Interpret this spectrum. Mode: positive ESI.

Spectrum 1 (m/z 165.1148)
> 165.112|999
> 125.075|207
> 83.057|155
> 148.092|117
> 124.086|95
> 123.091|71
Best ion formula, uncertain: C8H13N4+. This scan alone may not settle the call. RT = 596 s

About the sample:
Species: Homo sapiens
Instrument: maXis
Treatment: decomposition of donor body outdoors
Material: skin swab
Method: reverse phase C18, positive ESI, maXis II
Clinical group: deceased
Extract: 80% methanol
Project: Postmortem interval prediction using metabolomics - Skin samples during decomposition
